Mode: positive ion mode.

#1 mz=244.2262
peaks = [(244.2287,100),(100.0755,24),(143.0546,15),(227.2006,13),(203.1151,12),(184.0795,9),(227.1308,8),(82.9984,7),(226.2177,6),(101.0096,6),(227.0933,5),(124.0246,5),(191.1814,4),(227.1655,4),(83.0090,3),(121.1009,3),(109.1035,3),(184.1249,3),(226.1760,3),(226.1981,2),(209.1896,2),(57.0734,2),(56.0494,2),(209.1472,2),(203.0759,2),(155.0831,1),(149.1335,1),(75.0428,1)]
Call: Best ion formula, uncertain: C14H30NO2+. tR 41 s.

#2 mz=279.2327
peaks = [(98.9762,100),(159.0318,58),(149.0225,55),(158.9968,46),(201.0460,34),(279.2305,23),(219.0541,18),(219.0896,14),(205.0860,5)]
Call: Best ion formula, uncertain: C18H31O2+. This spectrum alone may not be enough to confirm it. Much of the strong signal is not assigned to this ion. tR 42 s.

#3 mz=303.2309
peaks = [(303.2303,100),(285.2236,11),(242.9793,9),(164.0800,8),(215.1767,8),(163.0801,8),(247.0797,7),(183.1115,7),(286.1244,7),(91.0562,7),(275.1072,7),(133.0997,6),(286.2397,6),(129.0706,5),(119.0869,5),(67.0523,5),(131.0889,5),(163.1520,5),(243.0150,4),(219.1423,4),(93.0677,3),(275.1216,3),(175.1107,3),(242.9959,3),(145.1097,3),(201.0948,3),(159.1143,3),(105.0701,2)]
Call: Best ion formula, uncertain: C20H31O2+. tR 44 s.

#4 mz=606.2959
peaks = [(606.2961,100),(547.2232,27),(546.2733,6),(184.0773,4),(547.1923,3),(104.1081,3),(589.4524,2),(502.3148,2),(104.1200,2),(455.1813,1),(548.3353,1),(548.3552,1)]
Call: Losses from the precursor: C3H9N to 547.2232, C2H4O2 to 546.2733. tR 76 s.

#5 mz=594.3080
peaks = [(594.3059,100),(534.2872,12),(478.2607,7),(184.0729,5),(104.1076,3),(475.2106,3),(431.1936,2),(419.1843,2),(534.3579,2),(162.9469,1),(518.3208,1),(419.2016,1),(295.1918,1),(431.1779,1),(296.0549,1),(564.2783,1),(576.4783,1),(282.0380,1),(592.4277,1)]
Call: Ranked ion formulas (unconfirmed): C29H49NNaO8S+, score 0.23. Losses from the precursor: C2H4O2 to 534.2872. Low-mass fragments fit 104.1076 C5H14NO+. Possible markers: 104.1076 (choline). tR 89 s.

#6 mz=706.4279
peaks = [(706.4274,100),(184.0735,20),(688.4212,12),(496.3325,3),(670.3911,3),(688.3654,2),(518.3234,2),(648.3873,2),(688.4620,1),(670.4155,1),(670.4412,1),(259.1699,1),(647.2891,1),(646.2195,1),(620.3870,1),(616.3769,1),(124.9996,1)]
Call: Ranked ion formulas (unconfirmed): C35H65NO11P+, score 0.26. tR 89 s.

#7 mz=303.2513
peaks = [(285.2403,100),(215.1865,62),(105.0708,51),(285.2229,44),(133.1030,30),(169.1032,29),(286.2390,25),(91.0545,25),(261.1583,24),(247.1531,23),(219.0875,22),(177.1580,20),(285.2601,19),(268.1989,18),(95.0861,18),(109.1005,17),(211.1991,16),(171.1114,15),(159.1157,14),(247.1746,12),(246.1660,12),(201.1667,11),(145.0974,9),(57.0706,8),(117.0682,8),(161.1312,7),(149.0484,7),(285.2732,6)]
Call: Losses from the precursor: H2O to 285.2403. Low-mass fragments fit 95.0861 C7H11+, 91.0545 C7H7+, 57.0706 C4H9+. Possible markers: 91.0545 (benzyl or tropylium). tR 110 s.

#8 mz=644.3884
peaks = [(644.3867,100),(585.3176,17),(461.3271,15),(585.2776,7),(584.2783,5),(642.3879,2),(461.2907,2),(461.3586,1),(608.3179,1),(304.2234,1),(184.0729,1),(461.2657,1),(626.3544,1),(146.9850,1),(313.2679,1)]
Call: Tentatively the lipid PC 23:1;O (C31H60NO9P, [M+Na]+). This scan alone may not settle the call. tR 111 s.
Peak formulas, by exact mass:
m/z 146.9850 C4H4O4P+
m/z 304.2234 C17H31NNaO2+
m/z 461.3271 C28H45O5+
m/z 461.3586 C27H50NaO4+
m/z 585.3176 C28H51NaO9P+ (C3H9N lost)
m/z 644.3867 C31H60NNaO9P+ precursor

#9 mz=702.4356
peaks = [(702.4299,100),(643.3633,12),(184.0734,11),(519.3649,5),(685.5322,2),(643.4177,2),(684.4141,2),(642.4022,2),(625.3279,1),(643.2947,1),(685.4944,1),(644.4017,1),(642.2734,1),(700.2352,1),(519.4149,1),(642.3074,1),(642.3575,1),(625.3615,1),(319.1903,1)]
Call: Losses from the precursor: C3H9N to 643.3633. tR 112 s.

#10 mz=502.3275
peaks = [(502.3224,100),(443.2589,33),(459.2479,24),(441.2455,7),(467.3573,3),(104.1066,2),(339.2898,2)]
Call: Best ion formula, uncertain: C23H44N5O7+. This spectrum alone may not be enough to confirm it. tR 113 s.

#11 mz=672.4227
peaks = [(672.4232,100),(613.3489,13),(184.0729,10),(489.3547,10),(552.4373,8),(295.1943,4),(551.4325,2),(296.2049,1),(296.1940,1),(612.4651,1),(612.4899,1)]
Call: Tentatively the lipid PC 25:1;O (C33H64NO9P, [M+Na]+). tR 132 s.
Peak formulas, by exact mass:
m/z 295.1943 C20H25NO+•
m/z 296.2049 C13H30NO6+
m/z 552.4373 C29H63NO6P+
m/z 613.3489 C30H55NaO9P+ (C3H9N lost)
m/z 672.4232 C33H64NNaO9P+ precursor

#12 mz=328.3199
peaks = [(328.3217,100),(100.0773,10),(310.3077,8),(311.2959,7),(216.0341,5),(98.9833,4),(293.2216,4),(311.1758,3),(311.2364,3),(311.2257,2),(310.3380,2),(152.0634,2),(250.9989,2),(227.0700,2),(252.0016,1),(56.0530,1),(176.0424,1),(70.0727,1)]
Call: Best ion formula, uncertain: C20H42NO2+. This spectrum alone may not be enough to confirm it. tR 154 s.

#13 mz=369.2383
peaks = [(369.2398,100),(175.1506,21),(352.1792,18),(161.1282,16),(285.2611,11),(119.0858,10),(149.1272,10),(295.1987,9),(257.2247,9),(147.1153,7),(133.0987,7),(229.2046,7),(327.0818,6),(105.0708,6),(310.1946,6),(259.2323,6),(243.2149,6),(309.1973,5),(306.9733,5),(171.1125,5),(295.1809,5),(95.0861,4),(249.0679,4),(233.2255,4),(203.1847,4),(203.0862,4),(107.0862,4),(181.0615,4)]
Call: Low-mass fragments fit 119.0858 C9H11+, 107.0862 C8H11+, 105.0708 C8H9+, 95.0861 C7H11+. tR 168 s.

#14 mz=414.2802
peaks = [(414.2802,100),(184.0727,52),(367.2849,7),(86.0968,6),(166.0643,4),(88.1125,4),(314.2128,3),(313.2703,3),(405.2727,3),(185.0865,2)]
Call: Low-mass fragments fit 88.1125 C5H14N+, 86.0968 C5H12N+. tR 169 s.

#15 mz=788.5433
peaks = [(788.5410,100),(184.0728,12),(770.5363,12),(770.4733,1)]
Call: Best ion formula, uncertain: C42H79NO10P+. tR 176 s.
Peak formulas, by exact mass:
m/z 184.0728 C5H15NO4P+
m/z 770.5363 C42H77NO9P+ (H2O lost)
m/z 788.5410 C42H79NO10P+ precursor

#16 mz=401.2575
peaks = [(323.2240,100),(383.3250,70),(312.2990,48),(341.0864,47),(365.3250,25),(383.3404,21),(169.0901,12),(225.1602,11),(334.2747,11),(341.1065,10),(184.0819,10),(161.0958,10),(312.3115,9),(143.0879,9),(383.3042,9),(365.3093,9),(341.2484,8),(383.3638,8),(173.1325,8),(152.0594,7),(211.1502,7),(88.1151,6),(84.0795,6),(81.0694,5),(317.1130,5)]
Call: Low-mass fragments fit 173.1325 C13H17+, 81.0694 C6H9+. tR 189 s.

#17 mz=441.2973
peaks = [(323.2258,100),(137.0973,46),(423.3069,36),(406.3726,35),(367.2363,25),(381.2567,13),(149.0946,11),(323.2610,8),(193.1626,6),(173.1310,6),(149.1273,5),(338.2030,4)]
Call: Best ion formula, uncertain: C26H42NaO4+. This ion alone may not settle the call. tR 192 s.

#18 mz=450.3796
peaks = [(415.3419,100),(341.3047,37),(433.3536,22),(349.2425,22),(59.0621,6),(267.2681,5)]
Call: [M+NH4]+ of C24H48O6; a weak lead is 3-(2,3-Dihydroxypropoxy)-2-hydroxypropyl stearate, CCCCCCCCCCCCCCCCCC(=O)OCC(O)COCC(O)CO or something close to it. tR 200 s.
Peak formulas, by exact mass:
m/z 341.3047 C21H41O3+
m/z 415.3419 C24H47O5+ (H2O + NH3 lost)
m/z 433.3536 C24H49O6+ (NH3 lost)
Structure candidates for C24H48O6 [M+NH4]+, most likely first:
3-(2,3-Dihydroxypropoxy)-2-hydroxypropyl stearate, CCCCCCCCCCCCCCCCCC(=O)OCC(O)COCC(O)CO 0.63
CC(C)CCCCCCCCCCCCCCC(=O)OCC(O)COCC(O)CO 0.09
CCCCCCCCCCCCCCCCCC(=O)OC(CO)COCC(O)CO 0.04
[2-(2,3-dihydroxypropoxy)-3-hydroxypropyl] octadecanoate, CCCCCCCCCCCCCCCCCC(=O)OCC(CO)OCC(O)CO 0.04
not listed 0.20

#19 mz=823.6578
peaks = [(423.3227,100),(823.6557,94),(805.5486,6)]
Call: Best ion formula, uncertain: C54H88NaO4+. tR 227 s.

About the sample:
Source: Homo sapiens
Study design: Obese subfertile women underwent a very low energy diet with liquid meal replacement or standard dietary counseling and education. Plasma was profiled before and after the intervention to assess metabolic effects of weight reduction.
Material: plasma
Dataset: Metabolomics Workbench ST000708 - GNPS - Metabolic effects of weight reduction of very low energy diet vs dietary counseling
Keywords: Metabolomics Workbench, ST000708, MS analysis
